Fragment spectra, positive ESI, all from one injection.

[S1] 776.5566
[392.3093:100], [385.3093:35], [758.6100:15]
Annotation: Best ion formula, uncertain: C45H79NO7P+. A better scan would help confirm this. Elutes at 1274 s.

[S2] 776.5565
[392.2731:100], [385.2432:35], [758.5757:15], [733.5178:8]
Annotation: Best ion formula, uncertain: C45H79NO7P+. A better scan would help confirm this. Elutes at 1283 s.

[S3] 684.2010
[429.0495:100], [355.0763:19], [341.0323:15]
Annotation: Reads as siloxane background ion. A better scan would help confirm this. Elutes at 1291 s.

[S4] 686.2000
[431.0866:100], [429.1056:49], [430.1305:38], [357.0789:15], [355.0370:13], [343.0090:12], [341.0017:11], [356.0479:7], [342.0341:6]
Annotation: Reads as siloxane background ion. A better scan would help confirm this. Elutes at 1291 s.

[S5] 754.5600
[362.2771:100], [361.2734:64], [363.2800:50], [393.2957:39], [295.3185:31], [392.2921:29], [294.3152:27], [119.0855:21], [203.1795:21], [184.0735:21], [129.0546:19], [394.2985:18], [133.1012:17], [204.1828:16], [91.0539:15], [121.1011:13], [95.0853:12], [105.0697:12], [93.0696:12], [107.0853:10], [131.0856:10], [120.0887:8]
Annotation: Fragments with one fitting formula: 133.1012 C10H13+, 131.0856 C10H11+, 129.0546 C6H9O3+, 121.1011 C9H13+, 119.0855 C9H11+, 107.0853 C8H11+, 105.0697 C8H9+, 95.0853 C7H11+, 93.0696 C7H9+, 91.0539 C7H7+. Formula: undetermined. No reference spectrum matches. Elutes at 1298 s.

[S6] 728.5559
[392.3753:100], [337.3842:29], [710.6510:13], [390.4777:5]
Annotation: Best ion formula, uncertain: C41H79NO7P+. A better scan would help confirm this. Much of the strong signal is not assigned to this ion. Elutes at 1310 s.

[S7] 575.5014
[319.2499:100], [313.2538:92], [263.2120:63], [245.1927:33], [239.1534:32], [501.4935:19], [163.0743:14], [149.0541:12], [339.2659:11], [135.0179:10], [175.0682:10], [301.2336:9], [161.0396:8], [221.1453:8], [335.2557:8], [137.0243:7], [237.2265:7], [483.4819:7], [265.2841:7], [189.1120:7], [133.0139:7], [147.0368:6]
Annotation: Best ion formula, uncertain: C37H67O4+. A better scan would help confirm this. Much of the strong signal is not assigned to this ion. Elutes at 1328 s.

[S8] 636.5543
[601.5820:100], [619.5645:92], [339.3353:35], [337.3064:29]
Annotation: Best ion formula, uncertain: C39H74NO5+. A better scan would help confirm this. Much of the strong signal is not assigned to this ion. Elutes at 1334 s.

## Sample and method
MS platform: LTQ Velos ETD
Sample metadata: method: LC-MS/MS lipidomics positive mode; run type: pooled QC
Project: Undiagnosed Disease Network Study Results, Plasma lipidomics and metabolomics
